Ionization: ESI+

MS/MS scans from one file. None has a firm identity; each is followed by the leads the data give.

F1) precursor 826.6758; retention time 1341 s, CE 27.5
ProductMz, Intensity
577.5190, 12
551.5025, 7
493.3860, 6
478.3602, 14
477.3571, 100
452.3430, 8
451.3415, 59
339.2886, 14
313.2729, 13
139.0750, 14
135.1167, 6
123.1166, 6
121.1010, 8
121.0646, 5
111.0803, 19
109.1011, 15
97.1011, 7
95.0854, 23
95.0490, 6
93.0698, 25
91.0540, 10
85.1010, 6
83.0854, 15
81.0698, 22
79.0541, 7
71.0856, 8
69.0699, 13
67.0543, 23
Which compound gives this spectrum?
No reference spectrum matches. Formula: undetermined. Small ions: 135.1167 C10H15+, 121.0646 C8H9O+, 111.0803 C7H11O+, 109.1011 C8H13+, 97.1011 C7H13+, 95.0854 C7H11+, 95.0490 C6H7O+, 93.0698 C7H9+, 91.0540 C7H7+, 85.1010 C6H13+, 83.0854 C6H11+, 81.0698 C6H9+, 79.0541 C6H7+, 71.0856 C5H11+, 69.0699 C5H9+, 67.0543 C5H7+.

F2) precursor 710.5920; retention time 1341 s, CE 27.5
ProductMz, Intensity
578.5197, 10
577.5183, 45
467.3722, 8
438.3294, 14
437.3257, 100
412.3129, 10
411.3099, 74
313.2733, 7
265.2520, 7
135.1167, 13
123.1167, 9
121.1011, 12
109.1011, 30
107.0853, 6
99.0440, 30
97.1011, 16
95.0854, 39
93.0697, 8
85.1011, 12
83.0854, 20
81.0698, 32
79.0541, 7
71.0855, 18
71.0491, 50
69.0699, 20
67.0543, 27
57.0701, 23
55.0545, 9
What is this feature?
Likely formula C42H76O7 ([M+NH4]+, ion C42H80NO7+).
Peak formulas, by exact mass: m/z 577.5183 C37H69O4+; m/z 467.3722 C28H51O5+; m/z 437.3257 C26H45O5+; m/z 411.3099 C24H43O5+; m/z 313.2733 C19H37O3+; m/z 265.2520 C18H33O+; m/z 135.1167 C10H15+; m/z 109.1011 C8H13+; m/z 107.0853 C8H11+; m/z 99.0440 C5H7O2+; m/z 97.1011 C7H13+; m/z 95.0854 C7H11+; m/z 93.0697 C7H9+; m/z 85.1011 C6H13+; m/z 83.0854 C6H11+; m/z 81.0698 C6H9+; m/z 79.0541 C6H7+; m/z 71.0855 C5H11+; m/z 71.0491 C4H7O+; m/z 69.0699 C5H9+; m/z 67.0543 C5H7+; m/z 57.0701 C4H9+; m/z 55.0545 C4H7+

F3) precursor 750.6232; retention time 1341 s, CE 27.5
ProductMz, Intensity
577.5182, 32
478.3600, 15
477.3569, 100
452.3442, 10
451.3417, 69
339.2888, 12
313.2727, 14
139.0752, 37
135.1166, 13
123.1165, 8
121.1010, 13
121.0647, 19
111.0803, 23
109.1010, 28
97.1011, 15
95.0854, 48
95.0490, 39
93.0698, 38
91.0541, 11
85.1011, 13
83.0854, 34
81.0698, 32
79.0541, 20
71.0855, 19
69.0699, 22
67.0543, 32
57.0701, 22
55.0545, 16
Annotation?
Ion formula probably C45H84NO7+.
Peak formulas, by exact mass: m/z 577.5182 C37H69O4+; m/z 477.3569 C29H49O5+; m/z 451.3417 C27H47O5+; m/z 339.2888 C21H39O3+; m/z 313.2727 C19H37O3+; m/z 139.0752 C8H11O2+; m/z 135.1166 C10H15+; m/z 121.0647 C8H9O+; m/z 111.0803 C7H11O+; m/z 109.1010 C8H13+; m/z 97.1011 C7H13+; m/z 95.0854 C7H11+; m/z 95.0490 C6H7O+; m/z 93.0698 C7H9+; m/z 91.0541 C7H7+; m/z 85.1011 C6H13+; m/z 83.0854 C6H11+; m/z 81.0698 C6H9+; m/z 79.0541 C6H7+; m/z 71.0855 C5H11+; m/z 69.0699 C5H9+; m/z 67.0543 C5H7+; m/z 57.0701 C4H9+; m/z 55.0545 C4H7+

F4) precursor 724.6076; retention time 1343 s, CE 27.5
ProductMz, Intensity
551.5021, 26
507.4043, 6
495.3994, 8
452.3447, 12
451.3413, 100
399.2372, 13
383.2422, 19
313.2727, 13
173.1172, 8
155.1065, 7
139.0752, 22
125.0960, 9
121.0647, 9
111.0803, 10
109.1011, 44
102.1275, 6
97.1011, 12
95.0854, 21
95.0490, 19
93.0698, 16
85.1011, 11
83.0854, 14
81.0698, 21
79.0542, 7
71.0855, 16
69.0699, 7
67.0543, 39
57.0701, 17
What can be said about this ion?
Ion formula probably C43H82NO7+.
Peak formulas, by exact mass: m/z 551.5021 C35H67O4+; m/z 507.4043 C31H55O5+; m/z 451.3413 C27H47O5+; m/z 399.2372 C21H35O7+; m/z 383.2422 C21H35O6+; m/z 313.2727 C19H37O3+; m/z 173.1172 C9H17O3+; m/z 155.1065 C9H15O2+; m/z 139.0752 C8H11O2+; m/z 125.0960 C8H13O+; m/z 121.0647 C8H9O+; m/z 111.0803 C7H11O+; m/z 109.1011 C8H13+; m/z 97.1011 C7H13+; m/z 95.0854 C7H11+; m/z 95.0490 C6H7O+; m/z 93.0698 C7H9+; m/z 85.1011 C6H13+; m/z 83.0854 C6H11+; m/z 81.0698 C6H9+; m/z 79.0542 C6H7+; m/z 71.0855 C5H11+; m/z 69.0699 C5H9+; m/z 67.0543 C5H7+; m/z 57.0701 C4H9+

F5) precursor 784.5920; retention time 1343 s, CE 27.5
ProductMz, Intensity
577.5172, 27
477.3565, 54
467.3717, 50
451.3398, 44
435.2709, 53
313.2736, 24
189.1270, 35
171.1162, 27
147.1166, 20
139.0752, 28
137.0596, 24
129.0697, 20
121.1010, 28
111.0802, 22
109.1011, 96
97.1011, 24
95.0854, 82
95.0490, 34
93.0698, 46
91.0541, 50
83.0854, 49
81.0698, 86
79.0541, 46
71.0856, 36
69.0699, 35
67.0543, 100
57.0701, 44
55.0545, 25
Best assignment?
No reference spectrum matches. Formula: undetermined. Small ions: 171.1162 C13H15+, 147.1166 C11H15+, 139.0752 C8H11O2+, 137.0596 C8H9O2+, 129.0697 C10H9+, 111.0802 C7H11O+, 109.1011 C8H13+, 97.1011 C7H13+, 95.0854 C7H11+, 95.0490 C6H7O+, 93.0698 C7H9+, 91.0541 C7H7+, 83.0854 C6H11+, 81.0698 C6H9+, 79.0541 C6H7+, 71.0856 C5H11+, 69.0699 C5H9+, 67.0543 C5H7+, 57.0701 C4H9+, 55.0545 C4H7+.

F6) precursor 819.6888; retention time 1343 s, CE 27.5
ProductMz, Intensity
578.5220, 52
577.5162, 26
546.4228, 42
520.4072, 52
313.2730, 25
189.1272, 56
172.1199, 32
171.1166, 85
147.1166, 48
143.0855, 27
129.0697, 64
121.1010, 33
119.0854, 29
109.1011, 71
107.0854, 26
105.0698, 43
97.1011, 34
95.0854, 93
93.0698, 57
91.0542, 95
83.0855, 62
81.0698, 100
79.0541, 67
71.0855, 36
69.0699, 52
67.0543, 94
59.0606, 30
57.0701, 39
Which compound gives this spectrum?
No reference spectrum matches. Formula: undetermined. Small ions: 171.1166 C13H15+, 147.1166 C11H15+, 143.0855 C11H11+, 129.0697 C10H9+, 119.0854 C9H11+, 109.1011 C8H13+, 107.0854 C8H11+, 105.0698 C8H9+, 97.1011 C7H13+, 95.0854 C7H11+, 93.0698 C7H9+, 91.0542 C7H7+, 83.0855 C6H11+, 81.0698 C6H9+, 79.0541 C6H7+, 71.0855 C5H11+, 69.0699 C5H9+, 67.0543 C5H7+, 59.0606 C2H7N2+, 57.0701 C4H9+.

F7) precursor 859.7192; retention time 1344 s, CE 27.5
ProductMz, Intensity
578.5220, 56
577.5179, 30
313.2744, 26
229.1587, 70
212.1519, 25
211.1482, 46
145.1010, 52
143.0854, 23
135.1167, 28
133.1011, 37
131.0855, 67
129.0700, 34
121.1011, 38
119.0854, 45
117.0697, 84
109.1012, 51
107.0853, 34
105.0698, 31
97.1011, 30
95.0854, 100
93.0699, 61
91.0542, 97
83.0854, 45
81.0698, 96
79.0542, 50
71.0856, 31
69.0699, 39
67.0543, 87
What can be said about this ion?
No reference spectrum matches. Formula: undetermined. Small ions: 145.1010 C11H13+, 143.0854 C11H11+, 135.1167 C10H15+, 133.1011 C10H13+, 131.0855 C10H11+, 129.0700 C10H9+, 119.0854 C9H11+, 117.0697 C9H9+, 109.1012 C8H13+, 107.0853 C8H11+, 105.0698 C8H9+, 97.1011 C7H13+, 95.0854 C7H11+, 93.0699 C7H9+, 91.0542 C7H7+, 83.0854 C6H11+, 81.0698 C6H9+, 79.0542 C6H7+, 71.0856 C5H11+, 69.0699 C5H9+, 67.0543 C5H7+.

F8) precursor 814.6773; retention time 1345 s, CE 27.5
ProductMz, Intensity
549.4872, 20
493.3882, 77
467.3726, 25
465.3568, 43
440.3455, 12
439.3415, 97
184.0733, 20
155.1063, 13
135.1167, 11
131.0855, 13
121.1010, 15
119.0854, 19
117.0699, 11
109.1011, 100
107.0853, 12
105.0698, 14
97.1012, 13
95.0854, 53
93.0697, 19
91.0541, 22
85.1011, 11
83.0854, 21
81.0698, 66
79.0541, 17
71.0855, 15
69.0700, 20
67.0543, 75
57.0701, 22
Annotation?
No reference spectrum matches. Formula: undetermined. Small ions: 155.1063 C9H15O2+, 135.1167 C10H15+, 131.0855 C10H11+, 119.0854 C9H11+, 117.0699 C9H9+, 109.1011 C8H13+, 107.0853 C8H11+, 105.0698 C8H9+, 97.1012 C7H13+, 95.0854 C7H11+, 93.0697 C7H9+, 91.0541 C7H7+, 85.1011 C6H13+, 83.0854 C6H11+, 81.0698 C6H9+, 79.0541 C6H7+, 71.0855 C5H11+, 69.0700 C5H9+, 67.0543 C5H7+, 57.0701 C4H9+.

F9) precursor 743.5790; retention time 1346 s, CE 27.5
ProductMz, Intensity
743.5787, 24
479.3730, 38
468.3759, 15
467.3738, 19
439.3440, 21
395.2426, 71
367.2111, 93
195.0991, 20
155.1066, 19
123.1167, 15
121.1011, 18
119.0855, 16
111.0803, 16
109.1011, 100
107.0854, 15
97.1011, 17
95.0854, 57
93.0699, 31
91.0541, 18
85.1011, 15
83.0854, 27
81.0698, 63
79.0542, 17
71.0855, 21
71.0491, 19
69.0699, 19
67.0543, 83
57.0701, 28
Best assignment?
Ion formula probably C44H80NaO7+.
Peak formulas, by exact mass: m/z 743.5787 C44H80NaO7+ precursor; m/z 479.3730 C29H51O5+; m/z 467.3738 C28H51O5+; m/z 395.2426 C22H35O6+; m/z 367.2111 C20H31O6+; m/z 195.0991 C9H16NaO3+; m/z 155.1066 C9H15O2+; m/z 119.0855 C9H11+; m/z 111.0803 C7H11O+; m/z 109.1011 C8H13+; m/z 107.0854 C8H11+; m/z 97.1011 C7H13+; m/z 95.0854 C7H11+; m/z 93.0699 C7H9+; m/z 91.0541 C7H7+; m/z 85.1011 C6H13+; m/z 83.0854 C6H11+; m/z 81.0698 C6H9+; m/z 79.0542 C6H7+; m/z 71.0855 C5H11+; m/z 71.0491 C4H7O+; m/z 69.0699 C5H9+; m/z 67.0543 C5H7+; m/z 57.0701 C4H9+

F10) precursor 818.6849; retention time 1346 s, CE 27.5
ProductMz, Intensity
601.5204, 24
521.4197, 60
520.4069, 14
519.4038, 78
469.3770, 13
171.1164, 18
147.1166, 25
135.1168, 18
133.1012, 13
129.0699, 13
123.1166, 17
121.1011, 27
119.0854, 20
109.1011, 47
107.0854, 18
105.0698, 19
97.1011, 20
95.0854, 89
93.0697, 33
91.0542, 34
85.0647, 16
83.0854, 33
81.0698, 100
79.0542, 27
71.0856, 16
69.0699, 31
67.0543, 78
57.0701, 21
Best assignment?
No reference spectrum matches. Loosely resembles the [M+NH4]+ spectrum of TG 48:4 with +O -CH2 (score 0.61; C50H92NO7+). Formula: undetermined. Small ions: 171.1164 C13H15+, 147.1166 C11H15+, 135.1168 C10H15+, 133.1012 C10H13+, 129.0699 C10H9+, 119.0854 C9H11+, 109.1011 C8H13+, 107.0854 C8H11+, 105.0698 C8H9+, 97.1011 C7H13+, 95.0854 C7H11+, 93.0697 C7H9+, 91.0542 C7H7+, 85.0647 C5H9O+, 83.0854 C6H11+, 81.0698 C6H9+, 79.0542 C6H7+, 71.0856 C5H11+, 69.0699 C5H9+, 67.0543 C5H7+, 57.0701 C4H9+.

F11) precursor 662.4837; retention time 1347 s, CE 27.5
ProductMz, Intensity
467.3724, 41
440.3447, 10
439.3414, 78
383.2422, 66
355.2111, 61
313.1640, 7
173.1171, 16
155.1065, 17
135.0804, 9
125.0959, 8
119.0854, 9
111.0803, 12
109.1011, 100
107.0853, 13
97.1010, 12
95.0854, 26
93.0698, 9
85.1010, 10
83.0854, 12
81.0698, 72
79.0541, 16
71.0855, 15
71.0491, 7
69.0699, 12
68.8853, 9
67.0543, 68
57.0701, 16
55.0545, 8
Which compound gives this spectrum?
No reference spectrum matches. Formula: undetermined. Small ions: 173.1171 C9H17O3+, 155.1065 C9H15O2+, 135.0804 C9H11O+, 125.0959 C8H13O+, 119.0854 C9H11+, 111.0803 C7H11O+, 109.1011 C8H13+, 107.0853 C8H11+, 97.1010 C7H13+, 95.0854 C7H11+, 93.0698 C7H9+, 85.1010 C6H13+, 83.0854 C6H11+, 81.0698 C6H9+, 79.0541 C6H7+, 71.0855 C5H11+, 71.0491 C4H7O+, 69.0699 C5H9+, 67.0543 C5H7+, 57.0701 C4H9+, 55.0545 C4H7+.

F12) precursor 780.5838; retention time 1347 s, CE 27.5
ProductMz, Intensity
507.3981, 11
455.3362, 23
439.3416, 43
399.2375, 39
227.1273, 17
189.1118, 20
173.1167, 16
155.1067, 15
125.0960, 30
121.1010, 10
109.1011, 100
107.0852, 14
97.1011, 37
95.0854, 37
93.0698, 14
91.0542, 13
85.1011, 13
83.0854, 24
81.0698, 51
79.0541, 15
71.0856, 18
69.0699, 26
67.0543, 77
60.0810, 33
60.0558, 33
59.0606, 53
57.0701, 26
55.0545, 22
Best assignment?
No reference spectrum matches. Formula: undetermined. Small ions: 173.1167 C9H17O3+, 155.1067 C9H15O2+, 125.0960 C8H13O+, 109.1011 C8H13+, 107.0852 C8H11+, 97.1011 C7H13+, 95.0854 C7H11+, 93.0698 C7H9+, 91.0542 C7H7+, 85.1011 C6H13+, 83.0854 C6H11+, 81.0698 C6H9+, 79.0541 C6H7+, 71.0856 C5H11+, 69.0699 C5H9+, 67.0543 C5H7+, 60.0810 C3H10N+, 59.0606 C2H7N2+, 57.0701 C4H9+, 55.0545 C4H7+.

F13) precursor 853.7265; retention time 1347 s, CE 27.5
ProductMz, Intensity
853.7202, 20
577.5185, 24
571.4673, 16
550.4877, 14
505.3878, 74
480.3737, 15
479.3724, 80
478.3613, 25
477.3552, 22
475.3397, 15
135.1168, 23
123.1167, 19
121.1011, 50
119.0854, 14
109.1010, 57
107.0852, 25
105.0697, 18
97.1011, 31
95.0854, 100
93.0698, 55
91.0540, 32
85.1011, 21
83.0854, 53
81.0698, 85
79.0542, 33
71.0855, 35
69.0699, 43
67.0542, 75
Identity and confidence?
Ion formula probably C53H98NaO6+.
Peak formulas, by exact mass: m/z 853.7202 C53H98NaO6+ precursor; m/z 577.5185 C37H69O4+; m/z 571.4673 C35H64NaO4+; m/z 505.3878 C31H53O5+; m/z 479.3724 C29H51O5+; m/z 477.3552 C27H50NaO5+; m/z 475.3397 C27H48NaO5+; m/z 135.1168 C10H15+; m/z 119.0854 C9H11+; m/z 109.1010 C8H13+; m/z 107.0852 C8H11+; m/z 105.0697 C8H9+; m/z 97.1011 C7H13+; m/z 95.0854 C7H11+; m/z 93.0698 C7H9+; m/z 91.0540 C7H7+; m/z 85.1011 C6H13+; m/z 83.0854 C6H11+; m/z 81.0698 C6H9+; m/z 79.0542 C6H7+; m/z 71.0855 C5H11+; m/z 69.0699 C5H9+; m/z 67.0542 C5H7+

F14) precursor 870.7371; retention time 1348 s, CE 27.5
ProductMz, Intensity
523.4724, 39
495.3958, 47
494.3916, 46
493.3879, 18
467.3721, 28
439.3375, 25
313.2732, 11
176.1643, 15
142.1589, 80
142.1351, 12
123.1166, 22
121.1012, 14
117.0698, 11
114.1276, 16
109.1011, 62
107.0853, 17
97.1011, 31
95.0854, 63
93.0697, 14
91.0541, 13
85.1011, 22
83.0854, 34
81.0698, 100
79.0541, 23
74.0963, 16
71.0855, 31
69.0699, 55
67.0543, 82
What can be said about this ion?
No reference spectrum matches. Formula: undetermined. Small ions: 142.1589 C9H20N+, 117.0698 C9H9+, 114.1276 C7H16N+, 109.1011 C8H13+, 107.0853 C8H11+, 97.1011 C7H13+, 95.0854 C7H11+, 93.0697 C7H9+, 91.0541 C7H7+, 85.1011 C6H13+, 83.0854 C6H11+, 81.0698 C6H9+, 79.0541 C6H7+, 74.0963 C4H12N+, 71.0855 C5H11+, 69.0699 C5H9+, 67.0543 C5H7+.

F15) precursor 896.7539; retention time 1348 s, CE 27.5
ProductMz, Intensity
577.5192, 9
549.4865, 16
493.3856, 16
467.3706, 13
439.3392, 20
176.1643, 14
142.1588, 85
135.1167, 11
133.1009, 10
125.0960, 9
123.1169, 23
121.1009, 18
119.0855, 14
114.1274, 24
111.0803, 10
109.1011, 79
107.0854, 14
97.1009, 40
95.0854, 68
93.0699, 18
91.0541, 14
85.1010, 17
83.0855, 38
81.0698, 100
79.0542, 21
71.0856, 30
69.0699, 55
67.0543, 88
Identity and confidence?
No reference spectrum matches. Formula: undetermined. Small ions: 142.1588 C9H20N+, 135.1167 C10H15+, 133.1009 C10H13+, 125.0960 C8H13O+, 119.0855 C9H11+, 114.1274 C7H16N+, 111.0803 C7H11O+, 109.1011 C8H13+, 107.0854 C8H11+, 97.1009 C7H13+, 95.0854 C7H11+, 93.0699 C7H9+, 91.0541 C7H7+, 85.1010 C6H13+, 83.0855 C6H11+, 81.0698 C6H9+, 79.0542 C6H7+, 71.0856 C5H11+, 69.0699 C5H9+, 67.0543 C5H7+.
